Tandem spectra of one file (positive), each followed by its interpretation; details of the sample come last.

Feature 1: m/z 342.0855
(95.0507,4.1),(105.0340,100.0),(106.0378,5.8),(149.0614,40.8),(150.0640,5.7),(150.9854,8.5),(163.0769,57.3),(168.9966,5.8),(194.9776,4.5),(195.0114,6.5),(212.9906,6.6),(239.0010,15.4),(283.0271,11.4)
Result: Formula: undetermined. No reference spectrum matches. Observed at 6.0 min.

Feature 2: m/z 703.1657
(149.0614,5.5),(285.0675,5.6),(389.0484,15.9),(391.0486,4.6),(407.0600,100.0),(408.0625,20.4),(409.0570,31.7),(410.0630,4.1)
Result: Tentative formulas, best first: C29H36O18P+ 0.27. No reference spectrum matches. Observed at 6.0 min.

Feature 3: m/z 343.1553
(105.0337,100.0) <C7H5O+>,(106.0371,5.2),(163.0770,89.7) <C10H11O2+>,(164.0796,11.1)
Result: [M+H]+ of C20H22O5; best candidate, uncertain: Di(propylene glycol) dibenzoate, CC(COCC(C)OC(=O)c1ccccc1)OC(=O)c1ccccc1. Likely class: Benzene and substituted derivatives. (p = 0.61). Observed at 5.1 min.
Candidates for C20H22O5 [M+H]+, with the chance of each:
Di(propylene glycol) dibenzoate, CC(COCC(C)OC(=O)c1ccccc1)OC(=O)c1ccccc1, p=61%
2-(2-benzoyloxypropoxy)propyl benzoate, CC(COC(=O)c1ccccc1)OCC(C)OC(=O)c1ccccc1, p=11%
3-(3-benzoyloxypropoxy)propyl benzoate, O=C(OCCCOCCCOC(=O)c1ccccc1)c1ccccc1, p=10%
2-(1-benzoyloxypropan-2-yloxy)propyl benzoate, CC(COC(=O)c1ccccc1)OC(C)COC(=O)c1ccccc1, p=9%
something else, p=9%

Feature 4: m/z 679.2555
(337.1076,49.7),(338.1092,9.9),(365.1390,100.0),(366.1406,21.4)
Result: Tentative formulas, best first: C33H43O15+ 0.17; C40H39O10+ 0.09; C31H44NaO15+ 0.08. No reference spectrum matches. Observed at 6.1 min.

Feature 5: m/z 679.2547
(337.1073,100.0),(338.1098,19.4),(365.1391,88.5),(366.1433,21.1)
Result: Tentative formulas, best first: C40H39O10+ 0.19. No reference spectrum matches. Observed at 6.6 min.

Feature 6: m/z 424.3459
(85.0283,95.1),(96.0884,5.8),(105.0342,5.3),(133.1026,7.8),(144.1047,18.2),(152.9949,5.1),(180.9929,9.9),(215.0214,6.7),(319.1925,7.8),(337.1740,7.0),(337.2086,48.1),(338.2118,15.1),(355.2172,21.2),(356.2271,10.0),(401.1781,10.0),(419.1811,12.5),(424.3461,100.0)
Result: Best ion formula, uncertain: C25H46NO4+. A better scan would help confirm this. Observed at 6.9 min.

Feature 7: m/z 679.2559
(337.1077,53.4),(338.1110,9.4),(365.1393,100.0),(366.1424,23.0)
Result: Tentative formulas, best first: C28H43N2O17+ 0.09. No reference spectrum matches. Observed at 6.8 min.

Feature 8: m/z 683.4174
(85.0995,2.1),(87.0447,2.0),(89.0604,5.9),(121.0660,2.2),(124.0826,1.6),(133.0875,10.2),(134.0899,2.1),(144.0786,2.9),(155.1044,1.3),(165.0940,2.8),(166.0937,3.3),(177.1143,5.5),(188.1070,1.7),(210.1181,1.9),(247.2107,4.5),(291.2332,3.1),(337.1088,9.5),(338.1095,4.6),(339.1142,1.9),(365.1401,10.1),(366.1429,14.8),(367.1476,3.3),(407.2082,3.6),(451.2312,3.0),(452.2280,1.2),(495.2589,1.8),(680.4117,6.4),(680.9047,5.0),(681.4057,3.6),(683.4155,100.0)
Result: Fragments with one fitting formula: 89.0604 C4H9O2+, 87.0447 C4H7O2+, 85.0995 C6H13+. Possible markers: 89.0604 (polyethylene glycol unit). Formula: undetermined. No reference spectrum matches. Observed at 7.0 min.

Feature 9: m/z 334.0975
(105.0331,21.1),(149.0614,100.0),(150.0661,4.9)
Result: Formula: undetermined. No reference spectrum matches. Observed at 5.4 min.

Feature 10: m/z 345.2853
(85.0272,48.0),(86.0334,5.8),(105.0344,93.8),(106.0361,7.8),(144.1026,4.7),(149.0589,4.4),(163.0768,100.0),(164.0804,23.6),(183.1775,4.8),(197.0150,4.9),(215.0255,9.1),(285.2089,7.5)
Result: Best ion formula, uncertain: C19H38NO4+. The selected precursor is its M+1 isotope peak. (p = 0.60). Observed at 5.7 min.

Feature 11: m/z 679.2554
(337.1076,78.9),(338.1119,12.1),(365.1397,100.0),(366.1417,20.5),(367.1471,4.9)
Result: Tentative formulas, best first: C33H43O15+ 0.17; C40H39O10+ 0.11. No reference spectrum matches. Observed at 6.6 min.

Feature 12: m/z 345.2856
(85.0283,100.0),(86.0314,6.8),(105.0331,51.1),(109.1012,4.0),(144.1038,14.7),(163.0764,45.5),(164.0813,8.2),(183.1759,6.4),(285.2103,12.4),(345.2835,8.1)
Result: Best ion formula, uncertain: C19H38NO4+. The selected precursor is its M+1 isotope peak. (p = 0.60). Observed at 5.7 min.

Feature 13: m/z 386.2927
(67.0538,3.9) <C5H7+>,(81.0700,12.5) <C6H9+>,(83.0842,11.1) <C6H11+>,(85.0273,4.4) <C4H5O2+>,(93.0678,4.2),(95.0855,68.7) <C7H11+>,(96.0884,5.0),(97.0994,4.0),(105.0345,3.9) <C7H5O+>,(109.1017,68.9) <C8H13+>,(110.1044,5.7),(123.1166,15.4) <C9H15+>,(131.0335,2.9) <C5H7O4+>,(144.1024,20.1) <C7H14NO2+>,(145.0504,3.7) <C6H9O4+>,(165.1655,32.6) <C12H21+>,(166.1695,6.6),(183.1756,40.7) <C12H23O+>,(327.2177,3.4) <C18H31O5+>,(386.2928,100.0) <precursor>
Result: C21H40NO5+; most likely C21H39NO5 as [M+H]+. No structure assigned. (p = 0.85). Observed at 5.5 min.

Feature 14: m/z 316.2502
(85.0280,8.4) <C4H5O2+>,(105.0335,41.8) <C7H5O+>,(149.0610,100.0) <C9H9O2+>,(150.0638,13.2)
Result: Best ion formula, uncertain: C17H34NO4+. (p = 0.69). Observed at 5.0 min.

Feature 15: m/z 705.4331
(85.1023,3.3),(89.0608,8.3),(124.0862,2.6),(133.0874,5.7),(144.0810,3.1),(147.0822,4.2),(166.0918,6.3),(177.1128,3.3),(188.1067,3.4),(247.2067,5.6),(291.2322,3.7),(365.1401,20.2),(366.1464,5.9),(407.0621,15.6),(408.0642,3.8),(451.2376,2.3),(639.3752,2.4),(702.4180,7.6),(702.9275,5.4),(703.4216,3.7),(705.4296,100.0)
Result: Fragments with one fitting formula: 89.0608 C4H9O2+, 85.1023 C6H13+. Possible markers: 89.0608 (polyethylene glycol unit). Formula: undetermined. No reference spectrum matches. Observed at 7.0 min.

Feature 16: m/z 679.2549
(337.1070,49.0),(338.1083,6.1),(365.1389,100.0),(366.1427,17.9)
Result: Tentative formulas, best first: C40H39O10+ 0.14. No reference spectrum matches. Observed at 5.5 min.

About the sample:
Mass spectrometer: maXis
Method: C18 RP-UPLC maXis Impact positive mode
Run type: blank
MassIVE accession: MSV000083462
